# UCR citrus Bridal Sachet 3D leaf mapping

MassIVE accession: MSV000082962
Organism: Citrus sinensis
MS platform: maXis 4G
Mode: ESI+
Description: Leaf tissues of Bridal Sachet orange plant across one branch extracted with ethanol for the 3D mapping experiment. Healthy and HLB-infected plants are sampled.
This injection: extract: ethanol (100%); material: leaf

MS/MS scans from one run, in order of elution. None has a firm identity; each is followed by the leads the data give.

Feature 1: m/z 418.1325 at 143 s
> pk 85.027 0.27 = C4H5O2+
> pk 102.066 0.13
> pk 105.016 0.29
> pk 109.032 0.11
> pk 109.069 0.11
> pk 109.101 0.12 = C8H13+
> pk 121.026 0.15
> pk 127.038 0.52 = C6H7O3+
> pk 131.049 0.11 = C9H7O+
> pk 137.025 0.21
> pk 145.049 1.00 = C6H9O4+
> pk 146.046 0.29
> pk 151.108 0.35
> pk 153.053 0.25 = C8H9O3+
> pk 159.030 0.43 = C6H7O5+
> pk 169.045 0.14
> pk 169.115 0.16
> pk 195.022 0.11
> pk 211.994 0.11
> pk 231.044 0.26
> pk 241.023 0.14
> pk 243.158 0.12
> pk 257.185 0.14
> pk 269.029 0.12 = C11H9O8+
> pk 335.113 0.14
> pk 345.161 0.13
> pk 371.056 0.11
> pk 372.053 0.17
Assignment: Ion formula C17H24NO11+; adduct and structure open. This scan alone may not settle the call. Estimated probability 0.98.

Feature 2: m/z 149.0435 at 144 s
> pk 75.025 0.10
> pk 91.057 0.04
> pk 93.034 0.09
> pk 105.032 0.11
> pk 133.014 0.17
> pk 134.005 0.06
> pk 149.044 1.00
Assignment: Best ion formula, uncertain: C5H9O5+. This scan alone may not settle the call.

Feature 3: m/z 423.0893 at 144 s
> pk 111.116 0.02 = C8H15+
> pk 116.984 0.02
> pk 122.058 0.03
> pk 124.074 0.03
> pk 127.035 0.05 = C4H8NaO3+
> pk 149.095 0.02 = C10H13O+
> pk 153.076 0.03 = C5H13O5+
> pk 174.078 0.03
> pk 176.066 0.37
> pk 194.092 0.02
> pk 199.081 0.03 = C6H15O7+
> pk 239.018 0.02 = C10H7O7+
> pk 241.028 0.03
> pk 242.118 0.03
> pk 257.185 0.03
> pk 259.010 0.04 = C9H7O9+
> pk 261.138 0.02
> pk 271.043 0.08
> pk 309.094 0.02
> pk 310.696 0.03
> pk 337.090 0.04
> pk 339.066 0.02 = C13H16NaO9+ loss of C4H4O2
> pk 340.139 0.03
> pk 341.102 0.04
> pk 371.067 0.02
> pk 379.100 0.18 = C16H20NaO9+ loss of CO2
> pk 421.179 0.04
> pk 423.088 1.00 = precursor
Assignment: Best ion formula, uncertain: C17H20NaO11+. This scan alone may not settle the call. Estimated probability 0.79.

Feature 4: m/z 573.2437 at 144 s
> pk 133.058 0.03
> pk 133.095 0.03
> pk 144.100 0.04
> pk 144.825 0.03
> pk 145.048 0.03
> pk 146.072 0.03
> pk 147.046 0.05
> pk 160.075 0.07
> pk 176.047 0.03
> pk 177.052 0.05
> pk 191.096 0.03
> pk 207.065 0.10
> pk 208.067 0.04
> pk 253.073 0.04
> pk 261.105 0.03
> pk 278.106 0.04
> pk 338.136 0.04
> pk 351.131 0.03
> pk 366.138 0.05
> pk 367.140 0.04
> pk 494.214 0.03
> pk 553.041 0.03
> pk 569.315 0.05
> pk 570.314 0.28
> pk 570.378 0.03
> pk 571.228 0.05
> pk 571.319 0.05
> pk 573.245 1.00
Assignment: Best ion formula, uncertain: C29H37N2O10+. This scan alone may not settle the call.

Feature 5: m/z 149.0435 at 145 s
> pk 130.035 0.04
> pk 130.971 0.06
> pk 133.013 0.33 = C4H5O5+ loss of CH4
> pk 149.044 1.00 = precursor
Assignment: Likely formula C5H8O5 ([M+H]+, ion C5H9O5+). This scan alone may not settle the call. Estimated probability 0.71.
Candidates for C5H8O5 [M+H]+, with the chance of each: Ribono-1,4-lactone, O=C1OC(CO)C(O)C1O 0.22; none of these 0.78

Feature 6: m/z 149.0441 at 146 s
> pk 131.046 0.13
> pk 133.011 0.34 = C4H5O5+ loss of CH4
> pk 149.045 1.00 = precursor
Assignment: Ion formula C5H9O5+; adduct and structure open. This scan alone may not settle the call. Estimated probability 0.91.

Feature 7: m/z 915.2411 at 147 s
> pk 127.038 0.19 = C6H7O3+
> pk 145.046 0.12
> pk 187.060 0.04
> pk 245.943 0.03
> pk 247.931 0.05
> pk 271.079 0.08 = C12H15O7+
> pk 289.089 0.14 = C12H17O8+
> pk 303.049 1.00 = C15H11O7+
> pk 304.049 0.10
> pk 305.052 0.04
> pk 307.100 0.07 = C12H19O9+
> pk 319.930 0.05
> pk 433.937 0.04
> pk 451.145 0.04
> pk 677.975 0.04
> pk 753.190 0.13
> pk 754.195 0.08
> pk 913.421 0.04
Assignment: Likely formula C39H46O25 ([M+H]+, ion C39H47O25+). Estimated probability 0.87.

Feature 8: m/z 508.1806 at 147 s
> pk 79.055 0.06 = C6H7+
> pk 99.018 0.07
> pk 123.116 0.07 = C9H15+
> pk 124.044 0.05
> pk 175.031 0.06
> pk 176.040 0.07
> pk 188.070 0.32 = C11H10NO2+
> pk 189.074 0.07
> pk 210.089 0.12 = C14H12NO+
> pk 213.043 0.06
> pk 213.180 0.07
> pk 227.098 0.08
> pk 237.043 0.06
> pk 240.094 0.09
> pk 242.117 0.31 = C15H16NO2+
> pk 243.117 0.21 = C19H15+
> pk 260.128 0.52 = C15H18NO3+
> pk 260.166 0.06
> pk 261.132 0.07
> pk 272.104 0.06 = C19H14NO+
> pk 415.196 0.06
> pk 453.192 0.09
> pk 464.194 0.13 = C23H30NO9+ loss of CO2
> pk 491.239 0.07
> pk 497.659 0.06
> pk 505.308 0.06
> pk 506.168 0.06
> pk 508.182 1.00 = precursor
Assignment: Likely formula C24H29NO11 ([M+H]+, ion C24H30NO11+). This scan alone may not settle the call. Estimated probability 0.86.

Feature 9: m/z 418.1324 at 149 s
> pk 85.028 0.13 = C4H5O2+
> pk 97.027 0.15 = C5H5O2+
> pk 105.017 0.49 = C3H5O4+
> pk 127.039 0.40 = C6H7O3+
> pk 128.039 0.16
> pk 133.089 0.07
> pk 135.115 0.25 = C10H15+
> pk 143.092 0.09
> pk 145.048 1.00 = C6H9O4+
> pk 153.052 0.27
> pk 159.026 0.17
> pk 161.133 0.09 = C12H17+
> pk 163.105 0.07
> pk 169.120 0.18
> pk 172.089 0.10
> pk 177.031 0.09
> pk 189.034 0.08
> pk 220.102 0.08
> pk 231.046 0.46
> pk 245.049 0.09 = C6H13O10+
> pk 249.063 0.23
> pk 263.058 0.11 = C6H15O11+
> pk 284.046 0.09
> pk 301.190 0.07
> pk 304.029 0.08 = C10H10NO10+
> pk 317.139 0.10
> pk 353.129 0.10
> pk 359.129 0.08 = C16H23O9+ loss of CHNO2
Assignment: Best ion formula, uncertain: C17H24NO11+. This scan alone may not settle the call. Estimated probability 0.81.

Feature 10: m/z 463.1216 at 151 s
> pk 127.036 0.04
> pk 163.106 0.03
> pk 167.104 0.06
> pk 177.091 0.04 = C11H13O2+
> pk 194.159 0.04
> pk 285.152 0.04
> pk 298.042 0.04
> pk 313.068 0.31 = C17H13O6+
> pk 314.071 0.08
> pk 325.074 0.04 = C11H17O11+
> pk 329.055 0.03
> pk 339.085 0.06 = C19H15O6+
> pk 343.080 0.44 = C18H15O7+
> pk 344.088 0.10
> pk 353.098 0.06 = C20H17O6+
> pk 367.082 0.17 = C20H15O7+ loss of C2H8O4
> pk 368.083 0.08
> pk 397.086 0.14
> pk 409.095 0.07
> pk 410.094 0.06
> pk 427.106 0.14
> pk 428.103 0.05
> pk 445.112 0.18 = C22H21O10+ loss of H2O
> pk 446.109 0.05
> pk 447.120 0.04
> pk 461.157 0.05
> pk 461.195 0.05
> pk 463.122 1.00 = precursor
Assignment: Ion formula C22H23O11+; adduct and structure open. This scan alone may not settle the call. Estimated probability 0.98.

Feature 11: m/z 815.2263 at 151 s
> pk 99.045 0.04 = C5H7O2+
> pk 127.037 0.12 = C6H7O3+
> pk 136.075 0.04
> pk 145.051 0.04
> pk 154.058 0.04
> pk 163.024 0.03
> pk 215.103 0.03
> pk 261.136 0.03
> pk 271.079 0.03
> pk 281.128 0.06
> pk 313.080 0.03
> pk 332.051 0.05
> pk 333.055 0.04
> pk 337.010 0.03
> pk 337.137 0.03
> pk 347.075 1.00 = C17H15O8+
> pk 348.078 0.17
> pk 368.084 0.03
> pk 395.150 0.03
> pk 439.091 0.05
> pk 442.181 0.04
> pk 455.148 0.03
> pk 457.167 0.04 = C21H29O11+
> pk 557.198 0.04
> pk 562.251 0.04
> pk 653.177 0.14
> pk 654.174 0.06
> pk 811.344 0.05
Assignment: Likely formula C35H42O22 ([M+H]+, ion C35H43O22+). Estimated probability 0.90.
Candidates for C35H42O22 [M+H]+, with the chance of each: COc1cc(-c2oc3c(OC)c(O)cc(O)c3c(=O)c2OC2OC(COC(=O)CC(C)(O)CC(=O)OC3OC(CO)C(O)C(O)C3O)C(O)C(O)C2O)ccc1O 0.16; none of these 0.84

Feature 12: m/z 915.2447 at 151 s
> pk 85.029 0.08 = C4H5O2+
> pk 127.039 0.25 = C6H7O3+
> pk 145.049 0.09 = C6H9O4+
> pk 163.055 0.08 = C13H7+
> pk 177.052 0.15
> pk 195.031 0.13
> pk 245.935 0.15
> pk 247.930 0.12
> pk 250.909 0.08
> pk 261.041 0.08 = C13H9O6+
> pk 271.079 0.15 = C12H15O7+
> pk 289.094 0.09
> pk 303.050 1.00 = C15H11O7+
> pk 303.082 0.28
> pk 304.049 0.14
> pk 307.096 0.10 = C19H15O4+
> pk 319.937 0.07
> pk 321.924 0.08
> pk 345.092 0.13
> pk 369.101 0.10 = C13H21O12+
> pk 431.141 0.08
> pk 462.000 0.07
> pk 677.966 0.20
> pk 753.195 0.22
> pk 754.170 0.06
> pk 754.219 0.10
> pk 789.992 0.16
> pk 913.405 0.09
Assignment: Likely formula C39H50O27 ([M+H-2H2O]+, ion C39H47O25+). This scan alone may not settle the call. Estimated probability 0.70.

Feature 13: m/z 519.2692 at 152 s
> pk 75.044 0.19 = C3H7O2+
> pk 81.058 0.15
> pk 105.067 0.15 = C3H9N2O2+
> pk 107.087 0.18 = C8H11+
> pk 109.097 0.15
> pk 121.099 0.19 = C9H13+
> pk 124.989 0.16
> pk 133.101 0.22 = C10H13+
> pk 135.114 0.25 = C5H15N2O2+
> pk 160.073 0.70
> pk 161.081 0.15 = C7H13O4+
> pk 161.132 0.17 = C12H17+
> pk 162.080 0.19
> pk 175.037 0.38 = C10H7O3+
> pk 191.125 0.21
> pk 201.161 0.19 = C15H21+
> pk 207.172 0.14 = C14H23O+
> pk 223.185 0.14
> pk 309.102 0.15
> pk 313.064 0.19 = C12H13N2O8+
> pk 313.119 0.14 = C17H17N2O4+
> pk 325.129 0.17 = C16H21O7+
> pk 359.118 0.16
> pk 369.136 0.16
> pk 480.084 0.16
> pk 483.287 0.14
> pk 517.310 0.14
> pk 519.269 1.00 = precursor
Assignment: Likely formula C27H38N2O8 ([M+H]+, ion C27H39N2O8+). This scan alone may not settle the call. Estimated probability 0.72.

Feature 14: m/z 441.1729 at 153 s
> pk 107.089 0.01
> pk 109.029 0.01 = C6H5O2+
> pk 121.101 0.01 = C9H13+
> pk 127.038 0.03 = C6H7O3+
> pk 149.096 0.01 = C10H13O+
> pk 166.088 0.01
> pk 202.050 0.01
> pk 215.057 0.01
> pk 230.039 0.01
> pk 231.051 0.02 = C9H11O7+
> pk 253.057 0.01
> pk 255.036 0.02
> pk 263.055 0.01
> pk 271.038 0.01
> pk 287.045 0.01
> pk 289.057 0.04 = C11H13O9+
> pk 307.161 0.02
> pk 312.130 0.01
> pk 352.721 0.01
> pk 355.183 0.02
> pk 356.182 0.01
> pk 379.179 0.02
> pk 397.180 0.15 = C18H30NaO8+ loss of CO2
> pk 399.207 0.01
> pk 423.165 0.03 = C19H28NaO9+ loss of H2O
> pk 439.080 0.01
> pk 439.159 0.04
> pk 441.173 1.00 = precursor
Assignment: Best ion formula, uncertain: C19H30NaO10+. Estimated probability 0.59.

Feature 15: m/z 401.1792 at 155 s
> pk 81.033 0.25 = C5H5O+
> pk 85.028 0.60 = C4H5O2+
> pk 87.008 0.23 = C3H3O3+
> pk 95.086 0.17 = C7H11+
> pk 97.027 0.13 = C5H5O2+
> pk 99.044 0.15 = C5H7O2+
> pk 105.018 0.34 = C3H5O4+
> pk 107.083 0.21
> pk 127.038 1.00 = C6H7O3+
> pk 135.116 0.58 = C10H15+
> pk 137.129 0.24
> pk 143.080 0.14
> pk 145.047 0.79
> pk 145.101 0.19 = C11H13+
> pk 153.128 0.25 = C10H17O+
> pk 159.029 0.39 = C6H7O5+
> pk 185.092 0.16
> pk 219.046 0.24
> pk 231.046 0.15
> pk 243.142 0.20
> pk 249.060 0.28 = C9H13O8+
> pk 261.150 0.64 = C16H21O3+
> pk 321.164 0.25
> pk 347.149 0.33 = C19H23O6+ loss of 3 H2O
> pk 365.159 0.58 = C19H25O7+ loss of 2 H2O
> pk 383.167 0.72 = C19H27O8+ loss of H2O
> pk 384.173 0.22
> pk 401.185 0.26
Assignment: Likely formula C19H28O9 ([M+H]+, ion C19H29O9+). Estimated probability 0.78.
